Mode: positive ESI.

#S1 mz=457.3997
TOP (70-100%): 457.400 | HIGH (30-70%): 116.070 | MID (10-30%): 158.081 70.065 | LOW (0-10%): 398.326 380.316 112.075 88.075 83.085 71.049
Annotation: Losses from the precursor: C3H9N to 398.326. Ranked ion formulas (unconfirmed): C26H53N2O4+, score 0.75. Top candidate: [M+H]+ of C26H52N2O4. If C26H53N2O4+: main product ions: 398.326 C23H44NO4+, 380.316 C23H42NO3+, 158.081 C7H12NO3+, 116.070 C5H10NO2+, 112.075 C6H10NO+, 88.075 C4H10NO+, 83.085 C6H11+, 71.049 C4H7O+, 70.065 C4H8N+. Elutes at 12.9 min.

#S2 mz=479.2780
TOP (70-100%): 479.277 | MID (10-30%): 477.274 | LOW (0-10%): 183.076 173.132 [C13H17+] 166.049 165.065 157.099 140.070 139.086 133.065 [C9H9O+] 131.086 [C10H11+] 123.044 [C7H7O2+] 121.101 [C9H13+] 109.101 [C8H13+] 107.049 [C7H7O+] 105.070 [C8H9+] 93.070 [C7H9+] 79.054 [C6H7+]
Annotation: Best ion formula, uncertain: C28H40NaO5+. Another ion of the same compound would help confirm this. (p = 0.73). Elutes at 16.1 min.

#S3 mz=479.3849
TOP (70-100%): 158.081 [C7H12NO3+] | HIGH (30-70%): 227.139 [C11H19N2O3+] | MID (10-30%): 479.384 [C28H51N2O4+ precursor] 140.071 [C7H10NO2+] | LOW (0-10%): 339.290 [C21H39O3+] 228.143 159.085 112.040 84.081 [C5H10N+]
Annotation: Best ion formula, uncertain: C28H51N2O4+. A better scan would help confirm this. (p = 0.77). Elutes at 12.8 min.

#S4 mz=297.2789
TOP (70-100%): 265.253 [C18H33O+ (loss of CH4O)] 247.242 [C18H31+ (loss of CH6O2)] | HIGH (30-70%): 297.280 [C19H37O2+ precursor] 135.117 [C10H15+] 121.101 [C9H13+] 97.101 [C7H13+] 95.086 [C7H11+] 93.070 [C7H9+] 83.086 [C6H11+] 81.070 [C6H9+] | MID (10-30%): 149.133 [C11H17+] 111.117 [C8H15+] 111.080 [C7H11O+] 109.101 [C8H13+] 107.086 [C8H11+] 97.066 [C6H9O+] 79.054 [C6H7+] 69.070 [C5H9+]
Annotation: Ion C19H37O2+, likely [M+H]+ of C19H36O2; structure open. Class: Fatty Acyls. (p = 0.84). Elutes at 19.3 min.

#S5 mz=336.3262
TOP (70-100%): 221.154 | HIGH (30-70%): 336.327 [C22H42NO+ precursor] | MID (10-30%): 319.300 [C22H39O+ (loss of NH3)] 301.289 [C22H37+ (loss of H2O + NH3)] 278.248 [C18H32NO+ (loss of C4H10)] 222.158 121.102 109.101 [C8H13+] 97.101 [C7H13+] 95.086 [C7H11+] 83.085 [C6H11+] 81.070 [C6H9+] | LOW (0-10%): 320.303 133.102 [C10H13+] 123.117 [C9H15+] 107.085 [C8H11+] 93.070 [C7H9+] 69.069 [C5H9+]
Annotation: Best ion formula, uncertain: C22H42NO+. The call may need more than this one scan. (p = 0.61). Elutes at 14.9 min.

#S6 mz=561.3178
TOP (70-100%): 561.318 [C33H46NaO6+ precursor] | LOW (0-10%): 503.280 475.282 [C29H40NaO4+ (loss of C4H6O2)] 407.185 [C25H27O5+] 339.118 311.198 [C19H28NaO2+] 272.102 [C14H17NaO4+•] 271.094 [C14H16NaO4+] 257.078 [C13H14NaO4+] 198.084 197.082 [C10H13O4+] 173.092 162.101
Annotation: Ion C33H46NaO6+, likely [M+Na]+ of C33H46O6; structure open. Another ion of the same compound would help confirm this. (p = 0.81). Elutes at 16.2 min.

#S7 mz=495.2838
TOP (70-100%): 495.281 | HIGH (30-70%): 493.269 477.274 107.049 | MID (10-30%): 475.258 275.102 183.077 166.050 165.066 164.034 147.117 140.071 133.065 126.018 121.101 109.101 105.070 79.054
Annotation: Losses from the precursor: H2O to 477.274. Small ions: 147.117 C11H15+, 140.071 C7H10NO2+, 126.018 C5H4NO3+, 121.101 C9H13+, 109.101 C8H13+, 107.049 C7H7O+, 105.070 C8H9+, 79.054 C6H7+. Ranked ion formulas (unconfirmed): C29H39N2O5+, score 0.37. Elutes at 13.3 min.

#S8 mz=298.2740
TOP (70-100%): 298.274 [C18H36NO2+ precursor] | MID (10-30%): 296.294 281.249 [C18H33O2+ (loss of NH3)] 95.086 [C7H11+] 83.085 [C6H11+] 81.070 [C6H9+] | LOW (0-10%): 280.265 [C18H34NO+ (loss of H2O)] 237.220 135.118 [C10H15+] 123.118 [C9H15+] 121.101 [C9H13+] 109.101 [C8H13+] 107.085 [C8H11+] 97.102 [C7H13+] 93.070 [C7H9+] 79.054 [C6H7+] 69.070 [C5H9+] 67.054 [C5H7+]
Annotation: A weak lead: NAE 16:1, C18H35NO2, [M+H]+. (p = 0.93). Elutes at 13.4 min.

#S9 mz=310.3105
TOP (70-100%): 310.310 [C20H40NO+ precursor] | MID (10-30%): 293.284 [C20H37O+ (loss of NH3)] 275.274 [C20H35+ (loss of H2O + NH3)] 97.101 [C7H13+] 83.085 [C6H11+] | LOW (0-10%): 135.117 [C10H15+] 121.102 [C9H13+] 114.092 [C6H12NO+] 111.117 [C8H15+] 111.081 [C7H11O+] 109.102 [C8H13+] 100.076 [C5H10NO+] 97.064 [C6H9O+] 95.086 [C7H11+] 93.069 [C7H9+] 81.070 [C6H9+] 69.069 [C5H9+]
Annotation: Probably FA 20:1 amide, C20H39NO, as [M+H]+. (p = 0.89). Elutes at 17.4 min.

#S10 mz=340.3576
TOP (70-100%): 340.357 [C22H46NO+ precursor] | MID (10-30%): 88.076 [C4H10NO+] | LOW (0-10%): 338.341 321.315 130.122 [C7H16NO+] 116.107 [C6H14NO+] 114.091 [C6H12NO+] 102.091 [C5H12NO+] 100.076 [C5H10NO+] 97.101 [C7H13+] 97.064 [C6H9O+] 95.086 [C7H11+] 85.101 [C6H13+] 83.085 [C6H11+] 81.070 [C6H9+] 74.060 [C3H8NO+] 71.085 [C5H11+] 69.070 [C5H9+]
Annotation: Likely Docosanamide, CCCCCCCCCCCCCCCCCCCCCC(N)=O or a close isomer (C22H45NO, [M+H]+). Class: Fatty Acyls. (p = 0.70). Elutes at 20.2 min.
Ranked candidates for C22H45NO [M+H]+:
  Docosanamide, CCCCCCCCCCCCCCCCCCCCCC(N)=O, p=0.70
  other, p=0.30

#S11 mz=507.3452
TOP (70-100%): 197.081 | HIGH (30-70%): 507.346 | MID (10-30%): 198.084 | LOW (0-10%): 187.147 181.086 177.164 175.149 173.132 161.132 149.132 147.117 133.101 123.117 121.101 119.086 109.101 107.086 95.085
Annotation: Small ions: 173.132 C13H17+, 161.132 C12H17+, 149.132 C11H17+, 147.117 C11H15+, 133.101 C10H13+, 123.117 C9H15+, 121.101 C9H13+, 119.086 C9H11+, 109.101 C8H13+, 107.086 C8H11+, 95.085 C7H11+. Ranked ion formulas (unconfirmed): C33H47O4+, score 0.17. Elutes at 18.2 min.

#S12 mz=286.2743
TOP (70-100%): 286.274 [C17H36NO2+ precursor] | MID (10-30%): 269.248 [C17H33O2+ (loss of NH3)] 268.263 [C17H34NO+ (loss of H2O)] 95.086 [C7H11+] | LOW (0-10%): 109.101 [C8H13+] 85.101 [C6H13+] 81.070 [C6H9+] 71.086 [C5H11+]
Annotation: Likely Pentadecanoyl Ethanolamide, CCCCCCCCCCCCCCC(=O)NCCO or a close isomer (C17H35NO2, [M+H]+). (p = 0.83). Elutes at 13.8 min.
Ranked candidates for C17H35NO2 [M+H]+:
  Pentadecanoyl Ethanolamide, CCCCCCCCCCCCCCC(=O)NCCO, p=0.13
  other, p=0.87

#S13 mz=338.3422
TOP (70-100%): 338.341 [C22H44NO+ precursor] | MID (10-30%): 321.315 [C22H41O+ (loss of NH3)] 97.102 [C7H13+] 95.086 [C7H11+] 83.085 [C6H11+] 69.070 [C5H9+] | LOW (0-10%): 303.304 [C22H39+ (loss of H2O + NH3)] 135.118 [C10H15+] 121.102 [C9H13+] 114.091 [C6H12NO+] 111.117 [C8H15+] 111.080 [C7H11O+] 109.101 [C8H13+] 107.085 [C8H11+] 100.076 [C5H10NO+] 97.064 [C6H9O+] 93.069 [C7H9+] 81.070 [C6H9+]
Annotation: Ion C22H44NO+, likely [M+H]+ of C22H43NO; structure open. Class: Fatty Acyls. (p = 0.95). Elutes at 19.9 min.

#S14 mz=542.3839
TOP (70-100%): 197.081 [C10H13O4+] | MID (10-30%): 198.084 121.101 [C9H13+] 95.086 [C7H11+] | LOW (0-10%): 525.359 [C33H49O5+ (loss of NH3)] 263.128 [C15H19O4+] 237.112 [C13H17O4+] 231.100 189.164 [C14H21+] 169.087 [C9H13O3+] 149.133 [C11H17+] 139.112 [C9H15O+] 133.101 [C10H13+] 119.086 [C9H11+] 109.101 [C8H13+] 107.085 [C8H11+] 93.070 [C7H9+] 81.070 [C6H9+]
Annotation: Ion C33H52NO5+, likely [M+NH4]+ of C33H48O5; structure open. (p = 0.72). Elutes at 18.2 min.

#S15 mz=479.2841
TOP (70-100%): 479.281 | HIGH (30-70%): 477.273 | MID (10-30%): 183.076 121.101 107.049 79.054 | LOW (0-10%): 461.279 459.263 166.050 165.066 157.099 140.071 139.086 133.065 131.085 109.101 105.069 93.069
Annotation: Small ions: 140.071 C7H10NO2+, 139.086 C7H11N2O+, 131.085 C10H11+, 121.101 C9H13+, 109.101 C8H13+, 105.069 C8H9+, 93.069 C7H9+, 79.054 C6H7+. Elutes at 16.1 min.

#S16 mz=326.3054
TOP (70-100%): 326.305 [C20H40NO2+ precursor] | MID (10-30%): 95.086 [C7H11+] | LOW (0-10%): 309.279 [C20H37O2+ (loss of NH3)] 308.294 [C20H38NO+ (loss of H2O)] 121.102 [C9H13+] 109.101 [C8H13+] 97.101 [C7H13+] 83.085 [C6H11+] 81.069 [C6H9+] 79.054 [C6H7+] 69.070 [C5H9+]
Annotation: A weak lead: NAE 18:1, C20H39NO2, [M+H]+. (p = 0.51). Elutes at 15.0 min.

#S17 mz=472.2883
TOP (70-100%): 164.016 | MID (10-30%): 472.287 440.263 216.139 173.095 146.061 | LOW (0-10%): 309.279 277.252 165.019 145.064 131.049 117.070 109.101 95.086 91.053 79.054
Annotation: Losses from the precursor: CH4O to 440.263. Small ions: 109.101 C8H13+, 79.054 C6H7+. Ranked ion formulas (unconfirmed): C22H43NNaO8+, score 0.32. Elutes at 16.9 min.

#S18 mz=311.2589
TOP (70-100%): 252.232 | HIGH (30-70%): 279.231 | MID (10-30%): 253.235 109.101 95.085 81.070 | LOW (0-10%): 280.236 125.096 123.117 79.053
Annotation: Best ion formula, uncertain: C19H35O3+. A better scan would help confirm this. Some main peaks are unassigned, so the spectrum may be mixed. Elutes at 15.8 min.

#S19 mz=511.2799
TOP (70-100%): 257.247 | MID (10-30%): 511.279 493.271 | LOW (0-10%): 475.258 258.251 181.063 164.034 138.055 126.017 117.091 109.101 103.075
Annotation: Ion C29H39N2O6+, likely [M+H]+ of C29H38N2O6; structure open. Elutes at 18.5 min.

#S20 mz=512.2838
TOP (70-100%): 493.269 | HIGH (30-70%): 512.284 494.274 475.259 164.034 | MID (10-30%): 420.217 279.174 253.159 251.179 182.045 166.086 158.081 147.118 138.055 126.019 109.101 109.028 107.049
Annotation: Small ions: 158.081 C7H12NO3+, 138.055 C7H8NO2+, 126.019 C5H4NO3+, 109.101 C8H13+, 109.028 C6H5O2+, 107.049 C7H7O+. Elutes at 13.3 min.

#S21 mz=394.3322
TOP (70-100%): 128.070 [C6H10NO2+] | MID (10-30%): 394.331 [C24H44NO3+ precursor] 82.065 [C5H8N+] | LOW (0-10%): 129.074
Annotation: Best ion formula, uncertain: C24H44NO3+. (p = 0.74). Elutes at 13.9 min.

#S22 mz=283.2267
TOP (70-100%): 251.200 [C16H27O2+ (loss of CH4O)] 155.106 [C9H15O2+] | HIGH (30-70%): 223.206 [C15H27O+ (loss of C2H4O2)] 113.095 [C7H13O+] 81.070 [C6H9+] | MID (10-30%): 252.203 233.190 [C16H25O+ (loss of CH6O2)] 205.196 [C15H25+ (loss of C2H6O3)] 141.127 [C9H17O+] 125.097 [C8H13O+] 123.116 [C9H15+] 121.102 [C9H13+] 109.101 [C8H13+] 107.085 [C8H11+] 97.101 [C7H13+] 95.085 [C7H11+] 93.070 [C7H9+] 85.101 [C6H13+]
Annotation: A weak lead: FA 16:2;O methyl ester, C17H30O3, [M+H]+. (p = 0.60). Elutes at 14.3 min.

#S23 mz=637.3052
TOP (70-100%): 637.305 [C33H51O8P2+ precursor] | HIGH (30-70%): 393.087 [C15H23O8P2+] 337.024 [C11H15O8P2+] | MID (10-30%): 581.244 [C29H43O8P2+ (loss of C4H8)] 525.182 [C25H35O8P2+] 239.047 [C11H12O4P+] 147.117 [C11H15+] | LOW (0-10%): 582.248 526.184 469.118 [C21H27O8P2+] 394.089 338.028 295.108 [C8H25O7P2+] 260.992 227.047 [C10H12O4P+] 189.163 163.015 [C5H8O4P+] 83.049 [C5H7O+]
Annotation: Best ion formula, uncertain: C33H51O8P2+. (p = 0.58). Elutes at 16.7 min.
Ranked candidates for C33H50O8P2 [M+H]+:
  CC(C)(C)c1ccc(OP2(=O)OCC3(CO2)COP(=O)(Oc2ccc(C(C)(C)C)cc2C(C)(C)C)OC3)c(C(C)(C)C)c1, p=0.47
  other, p=0.53

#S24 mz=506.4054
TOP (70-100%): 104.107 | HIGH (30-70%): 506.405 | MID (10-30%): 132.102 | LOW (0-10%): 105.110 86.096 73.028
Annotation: Small ions: 132.102 C6H14NO2+, 104.107 C5H14NO+. Ranked ion formulas (unconfirmed): C27H56NO7+, score 0.81. Elutes at 13.3 min.

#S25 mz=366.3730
TOP (70-100%): 366.372 [C24H48NO+ precursor] | MID (10-30%): 349.346 [C24H45O+ (loss of NH3)] 97.101 [C7H13+] 95.085 [C7H11+] 83.085 [C6H11+] | LOW (0-10%): 331.338 135.116 [C10H15+] 125.095 121.101 [C9H13+] 114.092 [C6H12NO+] 111.080 [C7H11O+] 109.102 [C8H13+] 100.075 [C5H10NO+] 97.065 [C6H9O+] 93.069 [C7H9+] 81.070 [C6H9+] 71.086 [C5H11+] 69.069 [C5H9+]
Annotation: Ion C24H48NO+, likely [M+H]+ of C24H47NO; structure open. Class: Fatty Acyls. (p = 0.92). Elutes at 20.2 min.

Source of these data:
Source: Pseudoalteromonas
Instrument: impact II
Preparation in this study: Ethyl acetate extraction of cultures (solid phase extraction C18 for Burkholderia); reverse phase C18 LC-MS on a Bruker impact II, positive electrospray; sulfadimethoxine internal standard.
Extract: dried (lyophilized) material
Material: bacterial culture from coral isolate
